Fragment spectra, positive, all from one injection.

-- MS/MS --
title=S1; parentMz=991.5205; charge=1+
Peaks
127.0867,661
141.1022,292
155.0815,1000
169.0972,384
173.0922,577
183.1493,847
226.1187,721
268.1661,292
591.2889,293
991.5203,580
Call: Small ions: 173.0922 C7H13N2O3+. Eluted at 2.9 min.

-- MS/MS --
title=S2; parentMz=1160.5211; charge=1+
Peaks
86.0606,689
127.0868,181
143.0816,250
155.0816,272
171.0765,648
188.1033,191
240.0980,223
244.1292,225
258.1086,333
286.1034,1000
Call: Small ions: 171.0765 C7H11N2O3+, 143.0816 C6H11N2O2+, 127.0868 C6H11N2O+, 86.0606 C4H8NO+. Eluted at 2.9 min.

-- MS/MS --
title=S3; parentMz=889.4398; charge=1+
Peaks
86.0606,616 C4H8NO+
86.0970,224 C5H12N+
120.0810,323 C8H10N+
143.0816,283 C6H11N2O2+
171.0764,1000 C7H11N2O3+
242.1503,210 C11H20N3O3+
260.1241,924
318.1451,315
577.2618,318
630.3247,253
Call: Tentative composition C40H61N10O13+. (p = 0.56). Eluted at 2.9 min.

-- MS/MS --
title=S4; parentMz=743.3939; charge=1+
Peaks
86.0606,387 C4H8NO+
129.1024,273 C6H13N2O+
171.0764,337 C7H11N2O3+
197.1648,266 C11H21N2O+
225.1597,215 C12H21N2O2+
313.1869,214
318.1294,1000
327.2025,240
398.2762,341
426.2713,284
Call: Tentative composition C32H55N8O12+. (p = 0.68). Eluted at 2.9 min.

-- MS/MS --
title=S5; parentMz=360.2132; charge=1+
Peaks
84.0450,49 C4H6NO+
86.0970,1000 C5H12N+
130.0500,39
132.1019,40 C6H14NO2+
185.1650,37
201.1234,237 C9H17N2O3+
229.1184,141 C10H17N2O4+
231.1704,341 C11H23N2O3+
243.1339,138 C11H19N2O4+
263.1389,46 C14H19N2O3+
Call: Ion C16H30N3O6+, likely [M+H]+ of C16H29N3O6; structure open. A better scan would help confirm this. (p = 0.82). Eluted at 2.9 min.

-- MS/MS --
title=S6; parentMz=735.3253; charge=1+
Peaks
86.0606,457 C4H8NO+
143.0815,281 C6H11N2O2+
171.0764,994 C7H11N2O3+
188.1032,131 C7H14N3O3+
242.1134,567 C10H16N3O4+
290.1344,137 C11H20N3O6+
357.1403,329
446.2031,133
513.2305,180
531.2411,1000
Call: Ion C32H47N8O12+, likely [M+H]+ of C32H46N8O12; structure open. (p = 0.81). Eluted at 3.0 min.
Chance of each structure for C32H46N8O12 [M+H]+: CC(NC(=O)CNC(=O)C1CC(O)CN1C(=O)C(Cc1ccccc1)NC(=O)CN)C(=O)NC(CC(=O)O)C(=O)NCC(=O)NC(C(=O)O)C(C)C (in silico), p=0.14 | something else, p=0.86

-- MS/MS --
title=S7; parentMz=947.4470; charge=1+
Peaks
86.0606,498 C4H8NO+
86.0970,188 C5H12N+
143.0815,233 C6H11N2O2+
171.0764,1000 C7H11N2O3+
188.1032,207 C7H14N3O3+
189.0870,740 C7H13N2O4+
254.1136,257
272.1239,227 C11H18N3O5+
284.1602,251 C13H22N3O4+
472.2402,246
Call: [M+H]+ of C42H62N10O15; a weak lead is CC(C)CC(NC(=O)CNC(=O)C1CC(O)CN1C(=O)C(NC(=O)CNC(=O)C1CC(O)CN1C(=O)C(Cc1ccccc1)NC(=O)CN)C(C)O)C(=O)N1CC(O)CC1C(=O)NCC(=O)O or something close to it. (p = 0.52). Eluted at 3.0 min.
Chance of each structure for C42H62N10O15 [M+H]+: CC(C)CC(NC(=O)CNC(=O)C1CC(O)CN1C(=O)C(NC(=O)CNC(=O)C1CC(O)CN1C(=O)C(Cc1ccccc1)NC(=O)CN)C(C)O)C(=O)N1CC(O)CC1C(=O)NCC(=O)O, p=0.39 | something else, p=0.61

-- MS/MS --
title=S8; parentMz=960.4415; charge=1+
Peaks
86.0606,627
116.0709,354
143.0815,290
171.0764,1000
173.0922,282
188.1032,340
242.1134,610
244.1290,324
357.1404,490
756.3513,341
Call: Small ions: 173.0922 C7H13N2O3+, 171.0764 C7H11N2O3+, 143.0815 C6H11N2O2+, 116.0709 C5H10NO2+, 86.0606 C4H8NO+. Eluted at 3.0 min.

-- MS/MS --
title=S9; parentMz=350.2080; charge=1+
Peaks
86.0969,68 C5H12N+
120.0809,1000 C8H10N+
132.1019,39
191.1177,638 C11H15N2O+
219.1127,154 C12H15N2O2+
279.1701,54 C15H23N2O3+
Call: [M+H]+ of C18H27N3O4; a weak lead is Ala-Phe-Ile, CCC(C)C(NC(=O)C(Cc1ccccc1)NC(=O)C(C)N)C(=O)O or something close to it. (p = 0.52). Eluted at 3.0 min.
Chance of each structure for C18H27N3O4 [M+H]+: Ala-Phe-Leu, CC(C)CC(NC(=O)C(Cc1ccccc1)NC(=O)C(C)N)C(=O)O, p=0.16 | Ala-Phe-Ile, CCC(C)C(NC(=O)C(Cc1ccccc1)NC(=O)C(C)N)C(=O)O, p=0.12 | something else, p=0.72

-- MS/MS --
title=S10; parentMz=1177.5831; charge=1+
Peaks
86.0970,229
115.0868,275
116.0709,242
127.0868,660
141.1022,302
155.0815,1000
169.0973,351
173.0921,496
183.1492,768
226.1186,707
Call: Small ions: 173.0921 C7H13N2O3+, 116.0709 C5H10NO2+, 115.0868 C5H11N2O+, 86.0970 C5H12N+. Possible markers: 86.0970 (leucine or isoleucine immonium). Eluted at 3.0 min.

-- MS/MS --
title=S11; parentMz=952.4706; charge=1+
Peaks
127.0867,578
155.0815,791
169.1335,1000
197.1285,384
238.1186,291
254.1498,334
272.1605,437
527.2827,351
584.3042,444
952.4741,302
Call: No annotation. Eluted at 3.0 min.

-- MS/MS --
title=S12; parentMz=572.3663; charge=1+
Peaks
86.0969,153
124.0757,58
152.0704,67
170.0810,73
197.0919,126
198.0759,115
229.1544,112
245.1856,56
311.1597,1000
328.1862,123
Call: Small ions: 86.0969 C5H12N+. Possible markers: 86.0969 (leucine or isoleucine immonium). Eluted at 3.1 min.

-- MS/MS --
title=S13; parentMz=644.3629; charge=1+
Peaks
86.0970,1000 C5H12N+
129.1023,197 C6H13N2O+
147.0764,126 C5H11N2O3+
157.0972,144 C7H13N2O2+
171.1128,145 C8H15N2O2+
201.1233,203 C9H17N2O3+
229.1183,269 C10H17N2O4+
286.1396,242
385.2079,248
498.2924,130 C23H40N5O7+
Call: Ion C28H50N7O10+, likely [M+H]+ of C28H49N7O10; structure open. (p = 0.90). Eluted at 3.1 min.

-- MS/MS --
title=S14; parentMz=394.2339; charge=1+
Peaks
86.0970,867 C5H12N+
120.0810,219 C8H10N+
136.0758,514 C8H10NO+
182.0812,115 C9H12NO3+
185.1649,1000 C10H21N2O+
201.1124,71 C10H17O4+
213.1598,344 C11H21N2O2+
235.1440,332 C13H19N2O2+
263.1388,95 C14H19N2O3+
394.2350,206 precursor
Call: [M+H]+ of C20H31N3O5; a weak lead is Tyr-Val-Ile, CCC(C)C(NC(=O)C(NC(=O)C(N)Cc1ccc(O)cc1)C(C)C)C(=O)O or something close to it. A better scan would help confirm this. (p = 0.51). Eluted at 3.1 min.
Chance of each structure for C20H31N3O5 [M+H]+: Tyr-Val-Leu, CC(C)CC(NC(=O)C(NC(=O)C(N)Cc1ccc(O)cc1)C(C)C)C(=O)O, p=0.09 | Tyr-Val-Ile, CCC(C)C(NC(=O)C(NC(=O)C(N)Cc1ccc(O)cc1)C(C)C)C(=O)O, p=0.06 | something else, p=0.85

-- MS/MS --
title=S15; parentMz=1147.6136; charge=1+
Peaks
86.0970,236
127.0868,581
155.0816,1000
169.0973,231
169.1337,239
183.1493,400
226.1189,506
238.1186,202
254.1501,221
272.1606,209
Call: Small ions: 86.0970 C5H12N+. Possible markers: 86.0970 (leucine or isoleucine immonium). Eluted at 3.1 min.

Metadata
Acquired on: Q Exactive
Extract: PPL SPE, acidified to pH 2
Medium: iron-free medium
Run type: medium control
Project: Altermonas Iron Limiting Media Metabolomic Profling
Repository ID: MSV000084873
